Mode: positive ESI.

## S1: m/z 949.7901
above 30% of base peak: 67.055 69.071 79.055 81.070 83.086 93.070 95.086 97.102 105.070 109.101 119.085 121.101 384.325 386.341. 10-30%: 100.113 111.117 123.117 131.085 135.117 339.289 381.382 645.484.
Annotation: Small ions: 135.117 C10H15+, 131.085 C10H11+, 123.117 C9H15+, 121.101 C9H13+, 119.085 C9H11+, 111.117 C8H15+, 109.101 C8H13+, 105.070 C8H9+, 100.113 C6H14N+, 97.102 C7H13+, 95.086 C7H11+, 93.070 C7H9+, 83.086 C6H11+, 81.070 C6H9+, 79.055 C6H7+. No formula scored well. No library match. The spectrum may be mixed. Retention time: 1153 s. Collision energy 30.

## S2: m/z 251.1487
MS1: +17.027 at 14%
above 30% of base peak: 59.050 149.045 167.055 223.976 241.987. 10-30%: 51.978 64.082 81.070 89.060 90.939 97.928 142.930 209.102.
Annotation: Reads as siloxane background ion. Retention time: 1153 s. Collision energy 30.

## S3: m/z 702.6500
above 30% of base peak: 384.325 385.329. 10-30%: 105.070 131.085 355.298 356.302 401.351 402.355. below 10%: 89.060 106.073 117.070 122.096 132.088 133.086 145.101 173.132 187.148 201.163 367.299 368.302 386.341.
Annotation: Small ions: 131.085 C10H11+, 122.096 C8H12N+, 117.070 C9H9+, 105.070 C8H9+, 89.060 C4H9O2+. No formula scored well. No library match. The spectrum may be mixed. Retention time: 1153 s. Collision energy 30.

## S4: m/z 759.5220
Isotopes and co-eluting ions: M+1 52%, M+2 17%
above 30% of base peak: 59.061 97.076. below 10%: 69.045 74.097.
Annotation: Small ions: 97.076 C5H9N2+, 74.097 C4H12N+. No formula scored well. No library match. Retention time: 1154 s. Collision energy 30.

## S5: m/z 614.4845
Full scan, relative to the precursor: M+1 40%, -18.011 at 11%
above 30% of base peak: 89.060 [C4H9O2+] 133.086 [C6H13O3+] 210.024. 10-30%: 210.013 210.038 210.048. below 10%: 50.931 57.070 [C4H9+] 101.016 177.112 [C8H17O4+] 238.978 259.778 263.048 303.786.
Annotation: Tentative composition C31H68NO10+. Retention time: 1154 s. Collision energy 30.
Ranked candidates for C31H64O10 [M+NH4]+: CCCCCCCCCCCCCOCCOCCOCCOCCOCCOCCOCCOCCOCCO (0.18); CC(C)CCCCCCCCCCOCCOCCOCCOCCOCCOCCOCCOCCOCCO (0.05); other (0.77)

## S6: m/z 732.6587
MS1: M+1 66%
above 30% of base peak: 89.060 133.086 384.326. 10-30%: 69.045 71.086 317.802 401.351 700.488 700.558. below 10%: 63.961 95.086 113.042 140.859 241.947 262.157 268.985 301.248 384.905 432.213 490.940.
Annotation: Small ions: 133.086 C6H13O3+, 95.086 C7H11+, 89.060 C4H9O2+, 69.045 C3H5N2+. No formula scored well. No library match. Retention time: 1154 s. Collision energy 30.

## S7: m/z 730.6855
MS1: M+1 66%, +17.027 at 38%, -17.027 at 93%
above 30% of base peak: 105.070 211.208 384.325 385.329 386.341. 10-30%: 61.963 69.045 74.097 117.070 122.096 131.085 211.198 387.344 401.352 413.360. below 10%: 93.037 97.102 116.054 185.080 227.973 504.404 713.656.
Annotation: Small ions: 131.085 C10H11+, 122.096 C8H12N+, 117.070 C9H9+, 105.070 C8H9+, 97.102 C7H13+, 74.097 C4H12N+. No formula scored well. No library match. Retention time: 1155 s. Collision energy 30.

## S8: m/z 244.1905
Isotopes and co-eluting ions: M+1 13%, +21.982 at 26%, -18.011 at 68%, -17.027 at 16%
above 30% of base peak: 81.070 [C6H9+] 84.960 97.101 [C7H13+] 107.085 [C8H11+] 121.101 [C9H13+] 154.122 [C9H16NO+ loss of C4H10O2] 161.012 163.148 [C12H19+ loss of CH7NO3] 180.174 [C12H22N+ loss of CH2O2 + H2O] 181.158 [C12H21O+ loss of CH5NO2] 226.180 [C13H24NO2+ loss of H2O]. 10-30%: 64.082 110.115 143.001 209.118.
Annotation: [M+H]+ of C13H25NO3; probably N-Undecanoylglycine, CCCCCCCCCCC(=O)NCC(=O)O or a near isomer. Retention time: 1155 s. Collision energy 30.
Ranked candidates for C13H25NO3 [M+H]+: N-Undecanoylglycine, CCCCCCCCCCC(=O)NCC(=O)O (0.83); other (0.17)

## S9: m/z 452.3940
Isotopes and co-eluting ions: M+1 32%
above 30% of base peak: 89.060 133.086 209.999 210.012. 10-30%: 145.122 [C8H17O2+] 151.096 [C6H15O4+] 155.070 [C8H11O3+] 163.133 [C8H19O3+] 239.149 [C10H23O6+]. below 10%: 70.099 71.935 161.827 171.837 217.107 231.174 [C16H23O+] 238.145 273.697 373.001 423.208.
Annotation: [M+NH4]+ of C24H50O6; probably CCCCCCCCCCCCCCOCCOCCOCCOCCOCCO or a near isomer. A better scan would help confirm this. Retention time: 1156 s. Collision energy 30.
Ranked candidates for C24H50O6 [M+NH4]+: CCCCCCCCCCCCCCOCCOCCOCCOCCOCCO (0.70); other (0.30)

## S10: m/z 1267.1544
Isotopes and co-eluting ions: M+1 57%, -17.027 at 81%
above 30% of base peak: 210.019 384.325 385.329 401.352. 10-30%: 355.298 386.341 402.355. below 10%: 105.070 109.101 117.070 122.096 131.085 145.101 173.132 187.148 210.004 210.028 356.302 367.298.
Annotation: Small ions: 131.085 C10H11+, 117.070 C9H9+, 105.070 C8H9+. No formula scored well. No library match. Retention time: 1156 s. Collision energy 30.

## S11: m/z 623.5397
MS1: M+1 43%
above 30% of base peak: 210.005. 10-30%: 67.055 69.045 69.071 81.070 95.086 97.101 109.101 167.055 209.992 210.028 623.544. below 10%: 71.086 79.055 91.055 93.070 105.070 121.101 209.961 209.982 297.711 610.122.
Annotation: Small ions: 121.101 C9H13+, 109.101 C8H13+, 105.070 C8H9+, 97.101 C7H13+, 95.086 C7H11+, 93.070 C7H9+, 91.055 C7H7+, 81.070 C6H9+, 79.055 C6H7+, 71.086 C5H11+, 69.045 C3H5N2+, 67.055 C5H7+. No formula scored well. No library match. Retention time: 1156 s. Collision energy 30.

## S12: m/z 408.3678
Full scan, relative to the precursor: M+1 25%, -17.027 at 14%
above 30% of base peak: 89.060 133.085 195.123 [C8H19O5+] 212.168. 10-30%: 75.930 81.019 [CH5O4+] 144.982 144.989 148.922 212.156 250.177 269.911 340.706.
Annotation: Tentative composition C22H50NO5+. This spectrum alone may not be enough to confirm it. Retention time: 1157 s. Collision energy 30.
Ranked candidates for C22H46O5 [M+NH4]+: 2-[2-[2-(2-tetradecoxyethoxy)ethoxy]ethoxy]ethanol, CCCCCCCCCCCCCCOCCOCCOCCOCCO (0.19); other (0.81)

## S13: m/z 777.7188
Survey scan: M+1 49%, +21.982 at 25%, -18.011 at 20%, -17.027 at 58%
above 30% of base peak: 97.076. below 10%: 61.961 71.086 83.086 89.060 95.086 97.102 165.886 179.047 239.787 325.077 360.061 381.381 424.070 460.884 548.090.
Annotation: Small ions: 97.076 C5H9N2+, 89.060 C4H9O2+, 71.086 C5H11+. No formula scored well. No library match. Retention time: 1157 s. Collision energy 30.

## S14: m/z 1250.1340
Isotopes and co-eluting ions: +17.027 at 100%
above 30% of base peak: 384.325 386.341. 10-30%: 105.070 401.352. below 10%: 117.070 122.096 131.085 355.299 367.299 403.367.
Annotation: Small ions: 131.085 C10H11+, 105.070 C8H9+. No formula scored well. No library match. Retention time: 1158 s. Collision energy 30.

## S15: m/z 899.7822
above 30% of base peak: 67.055 [C5H7+] 81.070 [C6H9+] 95.086 [C7H11+] 109.101 [C8H13+] 210.027 [C8H6N2O5+•]. 10-30%: 69.070 [C5H9+] 71.086 [C5H11+] 79.055 [C6H7+] 83.086 [C6H11+] 97.101 [C7H13+] 107.086 [C8H11+] 119.086 [C9H11+] 121.101 [C9H13+] 123.117 [C9H15+] 135.117 [C10H15+] 575.500 [C32H67N2O6+] 597.485 [C34H65N2O6+] 619.471 [C36H63N2O6+] 643.468. below 10%: 91.054 [C7H7+] 133.101 [C10H13+] 137.132 [C10H17+].
Annotation: Tentative composition C56H103N2O6+. Another ion of the same compound would help confirm this. The spectrum may be mixed. Retention time: 1158 s. Collision energy 30.

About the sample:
Acquired on: Thermo Q Exactive HF-X Orbitrap
Run type: pooled QC
Method: reversed phase C30, polarity switching
Sample: sample source: Plasma VLDL Fraction; sec fraction: QC Pool; chromatography: Reversed phase; Thermo Accucore C30 (150 x 2.1 mm, 2.6 µm); material: Blood (plasma)
Project: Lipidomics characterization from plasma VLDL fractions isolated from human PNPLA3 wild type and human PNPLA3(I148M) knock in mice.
